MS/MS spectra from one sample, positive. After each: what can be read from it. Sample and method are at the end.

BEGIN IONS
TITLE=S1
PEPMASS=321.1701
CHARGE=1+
105.070 24 C8H9+
107.086 27 C8H11+
119.086 25 C9H11+
121.101 26 C9H13+
135.081 24 C9H11O+
145.101 27 C11H13+
157.102 25 C12H13+
159.117 27 C12H15+
171.117 26 C13H15+
173.133 23 C13H17+
197.133 23 C15H17+
215.143 24 C15H19O+
240.110 45
243.138 30 C16H19O2+ (loss of C2H6O3)
257.154 44 C17H21O2+ (loss of CH2O2 + H2O)
261.149 27 C16H21O3+ (loss of C2H4O2)
275.165 58 C17H23O3+ (loss of CH2O2)
285.149 41 C18H21O3+ (loss of 2 H2O)
286.116 30
303.160 65 C18H23O4+ (loss of H2O)
304.127 30
321.170 100 precursor
END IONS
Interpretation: Ion C18H25O5+, likely [M+H]+ of C18H24O5; structure open. Estimated probability 0.89. Elutes at 6.6 min.

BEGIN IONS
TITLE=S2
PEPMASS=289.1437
81.070 27 C6H9+
93.070 41 C7H9+
105.070 27 C8H9+
107.086 26 C8H11+
133.101 27 C10H13+
143.086 25 C11H11+
145.101 30 C11H13+
149.060 47 C9H9O2+
151.076 46 C9H11O2+
157.101 25 C12H13+
187.112 28 C13H15O+
197.133 45 C15H17+ (loss of C2H4O4)
211.149 27 C16H19+ (loss of CH2O4)
215.143 48 C15H19O+ (loss of C2H2O3)
225.128 42 C16H17O+ (loss of CH2O2 + H2O)
229.133 32
229.159 40
243.139 72 C16H19O2+ (loss of CH2O2)
257.129 44
271.134 100 C17H19O3+ (loss of H2O)
271.170 67
289.145 95 precursor
END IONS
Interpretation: The ion is C17H21O4+. This scan alone may not settle the call. Estimated probability 0.98. Elutes at 6.9 min.

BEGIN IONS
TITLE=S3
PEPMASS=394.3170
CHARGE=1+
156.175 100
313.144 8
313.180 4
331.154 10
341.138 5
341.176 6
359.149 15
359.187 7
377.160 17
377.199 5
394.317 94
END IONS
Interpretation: Small ions: 156.175 C10H22N+. Formula candidates: C20H44NO6+ 0.16. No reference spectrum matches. Elutes at 6.4 min.

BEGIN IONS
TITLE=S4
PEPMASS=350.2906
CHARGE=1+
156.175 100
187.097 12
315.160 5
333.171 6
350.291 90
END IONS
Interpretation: Formula candidates: C18H40NO5+ 0.61. If C18H40NO5+: assigned ions: 187.097 C9H15O4+, 156.175 C10H22N+. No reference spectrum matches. Elutes at 6.3 min.

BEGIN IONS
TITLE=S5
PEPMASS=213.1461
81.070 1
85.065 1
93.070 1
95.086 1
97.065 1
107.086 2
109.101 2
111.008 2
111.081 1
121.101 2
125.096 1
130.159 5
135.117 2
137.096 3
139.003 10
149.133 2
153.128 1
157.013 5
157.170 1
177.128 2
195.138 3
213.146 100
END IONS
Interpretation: The ion is C10H22NaO3+. This ion alone may not settle the call. Elutes at 7.0 min.

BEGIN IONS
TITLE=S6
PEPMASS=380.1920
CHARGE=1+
87.044 100 C4H7O2+
105.055 22 C4H9O3+
155.070 71 C8H11O3+
173.081 43 C8H13O4+
191.092 31 C8H15O5+
241.106 4
259.118 25 C12H19O6+
277.128 12 C12H21O7+
299.164 7
317.139 5
317.175 5
327.160 7
345.134 7
345.169 13
363.143 9
363.181 13
END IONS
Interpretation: Likely CC(O)CC(=O)OC(C)CC(=O)OC(C)CC(=O)OC(C)CC(=O)O (C16H26O9, [M+NH4]+). Estimated probability 0.70. Elutes at 6.3 min.
Structure candidates for C16H26O9 [M+NH4]+, most likely first: CC(O)CC(=O)OC(C)CC(=O)OC(C)CC(=O)OC(C)CC(=O)O 0.70 | other 0.30

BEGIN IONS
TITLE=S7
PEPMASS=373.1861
83.049 11 C5H7O+
101.060 13 C5H9O2+
111.044 28 C6H7O2+
127.075 4 C7H11O2+
129.055 19 C6H9O3+
147.065 6 C6H11O4+
155.071 55 C8H11O3+
173.081 100 C8H13O4+
183.102 4 C10H15O3+
227.127 6 C12H19O4+
245.138 6 C12H21O5+
END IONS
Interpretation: Ion C18H29O8+, likely [M+H]+ of C18H28O8; structure open. Estimated probability 0.85. Elutes at 6.7 min.
Structure candidates for C18H28O8 [M+H]+, most likely first: O=C1CCCCC(=O)OCCOC(=O)CCCCC(=O)OCCCCO1 (in silico) 0.12 | O=C1CCCCC(=O)OCCCCOC(=O)CCC(=O)OCCCCO1 (in silico) 0.03 | other 0.85

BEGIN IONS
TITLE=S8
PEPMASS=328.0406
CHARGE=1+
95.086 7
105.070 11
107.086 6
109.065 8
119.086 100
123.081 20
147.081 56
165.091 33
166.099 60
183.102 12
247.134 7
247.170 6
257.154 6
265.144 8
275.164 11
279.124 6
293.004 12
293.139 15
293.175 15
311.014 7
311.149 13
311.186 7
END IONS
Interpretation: Neutral losses: H2O + NH3 to 293.004. Small ions: 123.081 C8H11O+, 119.086 C9H11+, 109.065 C7H9O+, 107.086 C8H11+, 105.070 C8H9+, 95.086 C7H11+. Formula candidates: C14H15ClNO4S+ 0.23. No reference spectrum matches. Elutes at 7.1 min.

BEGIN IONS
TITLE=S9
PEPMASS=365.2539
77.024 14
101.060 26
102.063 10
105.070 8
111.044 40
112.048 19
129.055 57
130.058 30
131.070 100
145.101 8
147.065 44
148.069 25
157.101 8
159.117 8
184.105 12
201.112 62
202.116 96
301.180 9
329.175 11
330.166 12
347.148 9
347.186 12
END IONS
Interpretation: Small ions: 159.117 C12H15+, 157.101 C12H13+, 147.065 C6H11O4+, 145.101 C11H13+, 131.070 C6H11O3+, 129.055 C6H9O3+, 111.044 C6H7O2+, 105.070 C8H9+, 101.060 C5H9O2+, 77.024 C2H5O3+. No confident formula. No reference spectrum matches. Elutes at 6.7 min.

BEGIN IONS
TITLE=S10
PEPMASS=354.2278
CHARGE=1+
101.060 16 C5H9O2+
107.086 13 C8H11+
119.086 12 C9H11+
133.101 12 C10H13+
145.101 14 C11H13+
159.117 13 C12H15+
171.117 12 C13H15+
185.133 12 C14H17+
227.143 17 C16H19O+
231.138 19
245.154 45 C16H21O2+
255.138 28 C17H19O2+ (loss of C2H13NO3)
259.134 14 C16H19O3+ (loss of C3H13NO2)
273.149 100 C17H21O3+ (loss of C2H11NO2)
277.144 15 C16H21O4+ (loss of C3H11NO)
291.159 62 C17H23O4+ (loss of C2H9NO)
301.144 37
301.180 24 C19H25O3+ (loss of 2 H2O + NH3)
319.154 89
319.191 35 C19H27O4+ (loss of H2O + NH3)
337.129 17
337.165 88
END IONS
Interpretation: Ion C19H32NO5+, likely [M+NH4]+ of C19H28O5; structure open. Estimated probability 0.75. Elutes at 6.6 min.

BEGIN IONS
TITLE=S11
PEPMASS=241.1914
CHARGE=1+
81.070 11 C6H9+
93.070 5 C7H9+
95.086 4 C7H11+
98.097 41 C6H12N+
107.086 7 C8H11+
109.101 7 C8H13+
116.107 100 C6H14NO+
121.101 6 C9H13+
123.081 4 C8H11O+
123.117 4 C9H15+
135.081 6
139.075 4 C8H11O2+
163.076 10
163.112 5 C11H15O+ (loss of C2H10N2O)
167.071 5
177.128 4 C12H17O+ (loss of CH8N2O)
195.138 4 C12H19O2+ (loss of CH6N2)
205.123 5
223.133 7
241.191 19 precursor
END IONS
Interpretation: Ion C13H25N2O2+, likely [M+H]+ of C13H24N2O2; structure open. Estimated probability 0.88. Elutes at 6.4 min.

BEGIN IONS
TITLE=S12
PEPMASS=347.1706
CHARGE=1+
83.049 10 C5H7O+
95.049 5 C6H7O+
95.086 5 C7H11+
101.060 39 C5H9O2+
107.086 6 C8H11+
109.065 5 C7H9O+
111.044 57 C6H7O2+
119.086 6 C9H11+
129.018 10 C5H5O4+
129.055 75 C6H9O3+
133.101 5 C10H13+
135.081 5 C9H11O+
147.065 63 C6H11O4+
157.101 6 C12H13+
171.117 6 C13H15+
183.102 17 C10H15O3+
201.112 100 C10H17O4+
283.169 7
301.181 7
311.164 8
329.138 5
329.175 12
END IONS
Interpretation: Ion C16H27O8+, likely [M+H]+ of C16H26O8; structure open. Estimated probability 0.88. Elutes at 6.7 min.
Structure candidates for C16H26O8 [M+H]+, most likely first: 6-[4-(5-carboxypentanoyloxy)butoxy]-6-oxohexanoic acid, O=C(O)CCCCC(=O)OCCCCOC(=O)CCCCC(=O)O 0.40 | 6-[3-(5-carboxypentanoyloxy)butoxy]-6-oxohexanoic acid, CC(CCOC(=O)CCCCC(=O)O)OC(=O)CCCCC(=O)O 0.15 | CC(COC(=O)CCCCC(=O)O)COC(=O)CCCCC(=O)O 0.05 | other 0.40

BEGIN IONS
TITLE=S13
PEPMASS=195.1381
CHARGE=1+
85.065 8 C5H9O+
89.060 6
93.070 16 C7H9+
95.049 5 C6H7O+
95.086 6 C7H11+
107.086 17 C8H11+ (loss of C4H8O2)
109.065 7 C7H9O+ (loss of C5H10O)
109.101 10 C8H13+ (loss of C4H6O2)
111.080 9 C7H11O+ (loss of C5H8O)
119.086 15 C9H11+ (loss of C3H8O2)
121.101 55 C9H13+ (loss of C3H6O2)
123.081 5 C8H11O+ (loss of C4H8O)
135.081 9 C9H11O+ (loss of C3H8O)
135.117 18 C10H15+ (loss of C2H4O2)
137.096 83 C9H13O+ (loss of C3H6O)
138.066 7
149.096 6 C10H13O+ (loss of C2H6O)
149.133 19 C11H17+ (loss of CH2O2)
159.117 8 C12H15+ (loss of 2 H2O)
163.039 100
177.128 28 C12H17O+ (loss of H2O)
195.138 32 precursor
END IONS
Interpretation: The ion is C12H19O2+. Estimated probability 1.00. Elutes at 7.0 min.

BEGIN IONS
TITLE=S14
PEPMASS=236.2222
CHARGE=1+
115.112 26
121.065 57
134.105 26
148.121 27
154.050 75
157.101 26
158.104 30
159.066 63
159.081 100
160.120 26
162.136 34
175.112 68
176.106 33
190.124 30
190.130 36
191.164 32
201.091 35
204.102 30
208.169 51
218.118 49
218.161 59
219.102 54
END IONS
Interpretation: Neutral losses: C2H7N to 191.164. No confident formula. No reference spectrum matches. Elutes at 7.1 min.

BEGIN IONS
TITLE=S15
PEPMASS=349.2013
81.070 50 C6H9+
93.070 52 C7H9+
95.086 32 C7H11+
105.070 28 C8H9+
107.086 39 C8H11+
109.065 29 C7H9O+
109.101 28 C8H13+
119.086 36 C9H11+
121.101 32 C9H13+
133.101 29 C10H13+
135.081 29 C9H11O+
161.096 29 C11H13O+
177.091 56 C11H13O2+
243.138 27 C16H19O2+
285.149 38 C18H21O3+ (loss of C2H8O2)
285.185 34 C19H25O2+ (loss of CH2O2 + H2O)
303.160 28 C18H23O4+ (loss of C2H6O)
313.144 28
313.180 54 C20H25O3+ (loss of 2 H2O)
331.154 57
331.191 95 C20H27O4+ (loss of H2O)
349.201 100 precursor
END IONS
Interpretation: Ion C20H29O5+, likely [M+H]+ of C20H28O5; structure open. Estimated probability 0.86. Elutes at 7.0 min.

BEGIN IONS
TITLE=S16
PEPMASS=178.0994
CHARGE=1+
79.054 4 C6H7+ (loss of C2H10ClNO)
81.070 6 C6H9+ (loss of C2H8ClNO)
83.086 43 C6H11+ (loss of C2H6ClNO)
86.060 10 C4H8NO+ (loss of C4H9Cl)
97.101 60 C7H13+ (loss of CH4ClNO)
100.076 7 C5H10NO+ (loss of C3H7Cl)
100.112 10 C6H14N+ (loss of C2H3ClO)
107.086 10
125.096 30
142.123 9 C8H16NO+ (loss of HCl)
178.100 100 precursor
END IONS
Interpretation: [M+H]+ of C8H16ClNO; best candidate, uncertain: 8-chlorooctanamide, NC(=O)CCCCCCCCl. Likely class: Fatty Acyls. Estimated probability 0.64. Elutes at 6.7 min.
Structure candidates for C8H16ClNO [M+H]+, most likely first: 8-chlorooctanamide, NC(=O)CCCCCCCCl 0.64 | other 0.36

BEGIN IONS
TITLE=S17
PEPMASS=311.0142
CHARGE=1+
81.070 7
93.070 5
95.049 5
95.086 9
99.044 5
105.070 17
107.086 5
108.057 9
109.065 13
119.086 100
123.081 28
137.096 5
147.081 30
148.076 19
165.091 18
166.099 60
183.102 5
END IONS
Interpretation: Small ions: 109.065 C7H9O+, 105.070 C8H9+, 99.044 C5H7O2+, 95.086 C7H11+, 81.070 C6H9+. No confident formula. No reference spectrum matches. Elutes at 7.0 min.

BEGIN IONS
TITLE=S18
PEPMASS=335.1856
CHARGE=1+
81.070 36 C6H9+
95.086 33 C7H11+
107.086 51 C8H11+
109.065 32 C7H9O+
109.101 37 C8H13+
119.086 41 C9H11+
133.101 37 C10H13+
145.101 43 C11H13+
157.102 34 C12H13+
159.117 39 C12H15+
171.117 37 C13H15+
187.112 32 C13H15O+
243.138 36 C16H19O2+ (loss of C3H8O3)
257.154 35 C17H21O2+ (loss of C2H6O3)
271.134 35 C17H19O3+ (loss of C2H8O2)
271.170 46 C18H23O2+ (loss of CH2O2 + H2O)
289.144 39 C17H21O4+ (loss of C2H6O)
289.180 34 C18H25O3+ (loss of CH2O2)
299.165 55 C19H23O3+ (loss of 2 H2O)
317.138 55
317.176 85 C19H25O4+ (loss of H2O)
335.186 100 precursor
END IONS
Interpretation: Ion C19H27O5+, likely [M+H]+ of C19H26O5; structure open. Estimated probability 0.70. Elutes at 6.6 min.

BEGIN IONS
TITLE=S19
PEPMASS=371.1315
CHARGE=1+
81.070 4 C6H9+
93.070 4 C7H9+
95.086 5 C7H11+
97.065 3 C6H9O+
101.060 12 C5H9O2+
107.086 4 C8H11+
109.065 4 C7H9O+
109.101 3 C8H13+
119.086 5 C9H11+
121.101 4 C9H13+
123.081 3 C8H11O+
145.101 4 C11H13+
149.096 3 C10H13O+
159.117 4 C12H15+
271.079 35 C10H16NaO7+
315.069 4 C11H16NaO9+ (loss of C4H8)
318.178 4
336.152 5
336.188 5
339.132 6
354.161 4
371.132 100 precursor
END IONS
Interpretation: Ion C15H24NaO9+, likely [M+Na]+ of C15H24O9; structure open. This scan alone may not settle the call. Estimated probability 0.90. Elutes at 7.1 min.

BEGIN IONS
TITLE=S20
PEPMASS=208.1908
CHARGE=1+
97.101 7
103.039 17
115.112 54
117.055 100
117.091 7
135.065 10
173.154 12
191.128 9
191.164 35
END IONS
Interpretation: Ion C10H26NO3+, likely [M+NH4]+ of C10H22O3; structure open. Elutes at 7.0 min.

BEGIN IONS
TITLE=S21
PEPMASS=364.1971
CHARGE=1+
83.049 4 C5H7O+
101.060 23 C5H9O2+
111.044 38 C6H7O2+
129.055 53 C6H9O3+
147.065 44 C6H11O4+
183.102 13 C10H15O3+
201.112 100 C10H17O4+
329.165 6
END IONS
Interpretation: Tentatively 6-[4-(5-carboxypentanoyloxy)butoxy]-6-oxohexanoic acid, O=C(O)CCCCC(=O)OCCCCOC(=O)CCCCC(=O)O or a related isomer (C16H26O8, [M+NH4]+). Estimated probability 0.51. Elutes at 6.6 min.
Structure candidates for C16H26O8 [M+NH4]+, most likely first: 6-[4-(5-carboxypentanoyloxy)butoxy]-6-oxohexanoic acid, O=C(O)CCCCC(=O)OCCCCOC(=O)CCCCC(=O)O 0.41 | 6-[3-(5-carboxypentanoyloxy)butoxy]-6-oxohexanoic acid, CC(CCOC(=O)CCCCC(=O)O)OC(=O)CCCCC(=O)O 0.15 | other 0.44

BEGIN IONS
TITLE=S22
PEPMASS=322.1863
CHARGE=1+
95.086 6 C7H11+
112.112 5
129.018 17 C5H5O4+
133.050 7 C5H9O4+
154.123 8 C9H16NO+
157.050 100 C7H9O4+
157.101 5 C12H13+
185.081 7
197.132 6
203.091 26 C9H15O5+
213.128 7
223.113 6
241.123 18
259.133 14
269.118 11
286.150 5
287.128 18
287.164 11
304.159 7
304.194 6
305.139 20
305.175 10
END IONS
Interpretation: Ion C14H28NO7+, likely [M+NH4]+ of C14H24O7; structure open. Estimated probability 0.87. Elutes at 6.9 min.

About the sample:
Source given for the study: environmental samples
Instrument: Q Exactive
Preparation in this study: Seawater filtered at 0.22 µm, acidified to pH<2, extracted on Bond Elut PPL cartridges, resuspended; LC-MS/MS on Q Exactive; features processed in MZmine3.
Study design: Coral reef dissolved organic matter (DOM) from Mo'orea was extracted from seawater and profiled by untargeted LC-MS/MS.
Material: seawater DOM (PPL extract)
Method: Q Exactive LC-MS/MS, PPL extract
Setting: coral reef, Mo'orea
Study: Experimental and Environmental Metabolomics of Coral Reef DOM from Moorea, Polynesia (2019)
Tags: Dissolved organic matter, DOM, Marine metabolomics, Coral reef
